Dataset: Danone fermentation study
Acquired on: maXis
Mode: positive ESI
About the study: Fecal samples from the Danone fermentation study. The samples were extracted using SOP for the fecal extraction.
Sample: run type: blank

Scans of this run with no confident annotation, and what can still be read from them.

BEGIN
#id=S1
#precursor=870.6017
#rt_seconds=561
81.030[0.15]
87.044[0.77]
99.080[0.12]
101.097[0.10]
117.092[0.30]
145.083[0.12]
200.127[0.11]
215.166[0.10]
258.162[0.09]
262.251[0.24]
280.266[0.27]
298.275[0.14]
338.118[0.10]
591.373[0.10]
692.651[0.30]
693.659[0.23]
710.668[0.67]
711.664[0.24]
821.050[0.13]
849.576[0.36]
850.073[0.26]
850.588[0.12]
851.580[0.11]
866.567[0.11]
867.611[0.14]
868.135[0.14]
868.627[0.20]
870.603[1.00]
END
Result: Fragments with one fitting formula: 101.097 C6H13O+, 87.044 C4H7O2+.

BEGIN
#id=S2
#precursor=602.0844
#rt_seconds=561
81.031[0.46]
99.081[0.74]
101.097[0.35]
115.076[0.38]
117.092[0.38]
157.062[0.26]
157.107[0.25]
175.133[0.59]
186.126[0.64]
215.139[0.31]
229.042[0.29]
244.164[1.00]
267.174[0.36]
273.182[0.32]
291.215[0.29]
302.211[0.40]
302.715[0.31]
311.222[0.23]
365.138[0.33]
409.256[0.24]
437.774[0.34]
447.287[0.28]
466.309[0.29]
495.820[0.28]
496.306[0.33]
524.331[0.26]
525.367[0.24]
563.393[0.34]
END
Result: Fragments with one fitting formula: 115.076 C6H11O2+, 101.097 C6H13O+, 99.081 C6H11O+.

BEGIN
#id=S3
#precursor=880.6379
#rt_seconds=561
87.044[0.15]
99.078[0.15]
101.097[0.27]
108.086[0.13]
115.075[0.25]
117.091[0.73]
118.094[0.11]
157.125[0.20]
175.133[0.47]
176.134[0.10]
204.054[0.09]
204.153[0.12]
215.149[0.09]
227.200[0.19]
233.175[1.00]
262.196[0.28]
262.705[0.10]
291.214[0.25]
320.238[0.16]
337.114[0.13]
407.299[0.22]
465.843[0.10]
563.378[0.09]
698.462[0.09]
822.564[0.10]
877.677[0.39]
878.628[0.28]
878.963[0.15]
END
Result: Fragments with one fitting formula: 117.091 C6H13O2+, 101.097 C6H13O+, 87.044 C4H7O2+.

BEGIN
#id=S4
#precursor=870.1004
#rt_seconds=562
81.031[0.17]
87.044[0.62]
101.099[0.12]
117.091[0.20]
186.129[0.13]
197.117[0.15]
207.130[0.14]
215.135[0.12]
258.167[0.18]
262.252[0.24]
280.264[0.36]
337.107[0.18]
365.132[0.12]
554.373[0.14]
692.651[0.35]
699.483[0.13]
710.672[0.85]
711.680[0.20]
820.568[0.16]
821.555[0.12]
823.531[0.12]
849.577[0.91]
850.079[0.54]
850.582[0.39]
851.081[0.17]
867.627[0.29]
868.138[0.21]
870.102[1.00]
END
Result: Fragments with one fitting formula: 117.091 C6H13O2+, 87.044 C4H7O2+.

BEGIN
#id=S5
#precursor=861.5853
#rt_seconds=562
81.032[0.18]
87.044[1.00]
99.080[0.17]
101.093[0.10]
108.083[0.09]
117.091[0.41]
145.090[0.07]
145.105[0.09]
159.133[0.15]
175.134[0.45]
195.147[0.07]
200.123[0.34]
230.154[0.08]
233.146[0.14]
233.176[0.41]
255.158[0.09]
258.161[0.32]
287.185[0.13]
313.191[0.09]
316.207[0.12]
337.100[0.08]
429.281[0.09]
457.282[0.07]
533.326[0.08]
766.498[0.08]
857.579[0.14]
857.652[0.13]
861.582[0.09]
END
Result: Fragments with one fitting formula: 117.091 C6H13O2+, 87.044 C4H7O2+.

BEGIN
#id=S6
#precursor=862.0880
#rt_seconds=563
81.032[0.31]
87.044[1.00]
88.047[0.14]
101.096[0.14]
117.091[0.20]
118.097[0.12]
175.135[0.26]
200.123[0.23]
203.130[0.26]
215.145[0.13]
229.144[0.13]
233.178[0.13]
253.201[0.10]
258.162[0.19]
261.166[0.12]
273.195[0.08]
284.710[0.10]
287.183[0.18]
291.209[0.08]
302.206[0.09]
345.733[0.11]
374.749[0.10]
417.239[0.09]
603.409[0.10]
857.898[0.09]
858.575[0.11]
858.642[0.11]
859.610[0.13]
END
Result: Fragments with one fitting formula: 118.097 C4H12N3O+, 117.091 C6H13O2+, 101.096 C6H13O+, 87.044 C4H7O2+.

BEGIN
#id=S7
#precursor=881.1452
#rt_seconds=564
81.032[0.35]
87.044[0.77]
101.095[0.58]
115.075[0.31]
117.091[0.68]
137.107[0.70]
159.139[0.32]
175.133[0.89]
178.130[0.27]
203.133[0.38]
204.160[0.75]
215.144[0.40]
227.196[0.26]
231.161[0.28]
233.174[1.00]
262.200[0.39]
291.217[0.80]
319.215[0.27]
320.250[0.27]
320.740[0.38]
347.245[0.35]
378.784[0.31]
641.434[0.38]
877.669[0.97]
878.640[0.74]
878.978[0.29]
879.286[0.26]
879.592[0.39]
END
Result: Fragments with one fitting formula: 137.107 C8H13N2+, 117.091 C6H13O2+, 87.044 C4H7O2+.

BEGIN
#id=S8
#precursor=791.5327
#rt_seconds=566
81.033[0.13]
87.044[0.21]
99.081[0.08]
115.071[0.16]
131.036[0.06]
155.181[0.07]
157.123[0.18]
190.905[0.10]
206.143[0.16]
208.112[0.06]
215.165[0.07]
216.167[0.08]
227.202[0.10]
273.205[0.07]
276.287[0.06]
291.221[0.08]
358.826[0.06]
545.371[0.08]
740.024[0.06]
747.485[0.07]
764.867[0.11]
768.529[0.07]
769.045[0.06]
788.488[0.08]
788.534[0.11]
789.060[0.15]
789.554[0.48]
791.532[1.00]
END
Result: Fragments with one fitting formula: 99.081 C6H11O+, 87.044 C4H7O2+.

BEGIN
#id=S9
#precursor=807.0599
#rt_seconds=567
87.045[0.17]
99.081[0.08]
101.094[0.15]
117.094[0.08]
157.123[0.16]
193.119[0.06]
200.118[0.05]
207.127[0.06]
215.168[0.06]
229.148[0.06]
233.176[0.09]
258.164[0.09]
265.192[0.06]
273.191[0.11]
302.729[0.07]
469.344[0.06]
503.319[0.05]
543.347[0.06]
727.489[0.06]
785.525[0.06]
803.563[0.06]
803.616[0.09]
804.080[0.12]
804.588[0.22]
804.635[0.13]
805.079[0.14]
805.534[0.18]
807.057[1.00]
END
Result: Fragments with one fitting formula: 157.123 C9H17O2+, 99.081 C6H11O+, 87.045 C4H7O2+.

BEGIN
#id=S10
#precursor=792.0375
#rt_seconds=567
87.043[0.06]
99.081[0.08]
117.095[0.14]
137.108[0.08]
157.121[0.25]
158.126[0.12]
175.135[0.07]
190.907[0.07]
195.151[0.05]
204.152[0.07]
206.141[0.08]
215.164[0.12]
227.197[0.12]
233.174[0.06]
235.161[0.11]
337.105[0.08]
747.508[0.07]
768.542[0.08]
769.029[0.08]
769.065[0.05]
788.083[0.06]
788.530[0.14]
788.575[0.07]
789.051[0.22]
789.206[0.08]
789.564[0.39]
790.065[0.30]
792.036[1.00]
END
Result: Fragments with one fitting formula: 137.108 C8H13N2+, 99.081 C6H11O+.

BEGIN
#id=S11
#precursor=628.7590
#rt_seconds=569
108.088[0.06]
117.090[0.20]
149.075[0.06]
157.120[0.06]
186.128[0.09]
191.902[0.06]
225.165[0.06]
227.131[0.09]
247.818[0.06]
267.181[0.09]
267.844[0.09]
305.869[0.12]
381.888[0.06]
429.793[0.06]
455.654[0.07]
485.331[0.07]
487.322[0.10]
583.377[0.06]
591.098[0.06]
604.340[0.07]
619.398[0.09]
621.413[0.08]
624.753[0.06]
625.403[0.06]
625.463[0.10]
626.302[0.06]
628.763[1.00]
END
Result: Reads as inorganic or metal-containing ion. A better scan would help confirm this. Confidence 0.67.

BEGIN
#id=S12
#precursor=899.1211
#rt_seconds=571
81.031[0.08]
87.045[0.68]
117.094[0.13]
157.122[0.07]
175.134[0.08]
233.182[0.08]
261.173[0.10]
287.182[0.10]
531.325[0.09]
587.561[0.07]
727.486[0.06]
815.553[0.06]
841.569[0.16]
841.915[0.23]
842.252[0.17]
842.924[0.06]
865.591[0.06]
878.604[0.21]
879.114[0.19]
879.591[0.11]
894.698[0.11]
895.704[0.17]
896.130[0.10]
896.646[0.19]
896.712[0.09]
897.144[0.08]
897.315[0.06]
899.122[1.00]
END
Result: Precursor loses HF to 879.114. Fragments with one fitting formula: 157.122 C9H17O2+, 87.045 C4H7O2+.

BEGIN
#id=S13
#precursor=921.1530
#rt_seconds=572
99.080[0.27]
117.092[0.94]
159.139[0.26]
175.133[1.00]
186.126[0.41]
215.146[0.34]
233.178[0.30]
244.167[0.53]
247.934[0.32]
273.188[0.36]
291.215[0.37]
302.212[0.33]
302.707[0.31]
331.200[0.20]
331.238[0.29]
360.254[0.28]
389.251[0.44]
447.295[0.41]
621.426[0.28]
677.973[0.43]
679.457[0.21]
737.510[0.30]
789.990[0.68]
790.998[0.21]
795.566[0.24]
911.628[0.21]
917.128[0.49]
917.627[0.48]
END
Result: Fragments with one fitting formula: 159.139 C9H19O2+, 117.092 C6H13O2+.

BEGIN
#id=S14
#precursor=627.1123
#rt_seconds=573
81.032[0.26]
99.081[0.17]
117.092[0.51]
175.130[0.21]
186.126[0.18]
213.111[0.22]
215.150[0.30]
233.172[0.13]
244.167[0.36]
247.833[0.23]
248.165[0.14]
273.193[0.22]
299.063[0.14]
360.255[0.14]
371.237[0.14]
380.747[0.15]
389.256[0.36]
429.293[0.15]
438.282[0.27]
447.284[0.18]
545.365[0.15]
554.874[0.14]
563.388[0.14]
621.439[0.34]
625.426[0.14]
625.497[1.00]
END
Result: Fragments with one fitting formula: 117.092 C6H13O2+, 99.081 C6H11O+.

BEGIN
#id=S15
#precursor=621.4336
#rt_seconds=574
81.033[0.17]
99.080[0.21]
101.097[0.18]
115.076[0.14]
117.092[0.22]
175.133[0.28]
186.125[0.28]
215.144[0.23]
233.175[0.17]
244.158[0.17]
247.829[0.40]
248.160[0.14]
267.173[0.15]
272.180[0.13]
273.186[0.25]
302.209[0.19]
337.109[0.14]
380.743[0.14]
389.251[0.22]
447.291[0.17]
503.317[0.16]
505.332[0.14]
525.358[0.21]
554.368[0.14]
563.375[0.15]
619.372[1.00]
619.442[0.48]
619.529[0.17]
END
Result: Fragments with one fitting formula: 117.092 C6H13O2+, 115.076 C6H11O2+.

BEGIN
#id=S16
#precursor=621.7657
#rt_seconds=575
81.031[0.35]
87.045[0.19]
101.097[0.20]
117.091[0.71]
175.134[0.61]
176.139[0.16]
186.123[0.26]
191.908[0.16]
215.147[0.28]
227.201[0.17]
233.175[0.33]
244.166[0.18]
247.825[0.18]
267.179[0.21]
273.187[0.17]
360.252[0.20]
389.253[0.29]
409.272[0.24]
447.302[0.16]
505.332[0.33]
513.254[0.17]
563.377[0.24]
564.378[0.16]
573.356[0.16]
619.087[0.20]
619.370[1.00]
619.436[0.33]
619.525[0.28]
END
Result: Fragments with one fitting formula: 117.091 C6H13O2+, 101.097 C6H13O+, 87.045 C4H7O2+.

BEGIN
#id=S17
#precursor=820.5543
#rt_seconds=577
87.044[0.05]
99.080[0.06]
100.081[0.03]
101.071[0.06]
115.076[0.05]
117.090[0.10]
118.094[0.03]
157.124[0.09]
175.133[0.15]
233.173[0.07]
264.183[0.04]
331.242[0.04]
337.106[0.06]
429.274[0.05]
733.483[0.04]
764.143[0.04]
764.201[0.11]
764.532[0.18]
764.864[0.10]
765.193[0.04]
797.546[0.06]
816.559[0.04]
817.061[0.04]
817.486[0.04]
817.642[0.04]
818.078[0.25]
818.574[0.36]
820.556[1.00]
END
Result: Fragments with one fitting formula: 101.071 C4H9N2O+, 87.044 C4H7O2+.

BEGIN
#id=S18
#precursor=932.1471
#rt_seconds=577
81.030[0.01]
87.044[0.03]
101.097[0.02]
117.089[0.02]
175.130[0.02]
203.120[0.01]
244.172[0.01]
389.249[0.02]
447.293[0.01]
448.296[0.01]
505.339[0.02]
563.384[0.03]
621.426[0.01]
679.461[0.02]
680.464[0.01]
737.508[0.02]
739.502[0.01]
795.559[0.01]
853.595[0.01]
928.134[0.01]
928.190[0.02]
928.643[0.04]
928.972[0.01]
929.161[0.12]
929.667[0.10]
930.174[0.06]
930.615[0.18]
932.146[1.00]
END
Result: Fragments with one fitting formula: 87.044 C4H7O2+.

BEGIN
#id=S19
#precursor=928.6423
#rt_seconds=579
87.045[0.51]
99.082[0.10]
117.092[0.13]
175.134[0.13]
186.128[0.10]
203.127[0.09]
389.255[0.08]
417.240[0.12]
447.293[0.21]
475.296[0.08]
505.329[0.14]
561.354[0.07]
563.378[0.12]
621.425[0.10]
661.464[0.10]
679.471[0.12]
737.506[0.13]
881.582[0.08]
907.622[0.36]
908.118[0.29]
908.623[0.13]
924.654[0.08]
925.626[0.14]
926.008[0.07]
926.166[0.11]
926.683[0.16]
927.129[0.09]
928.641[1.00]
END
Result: Fragments with one fitting formula: 117.092 C6H13O2+, 87.045 C4H7O2+.
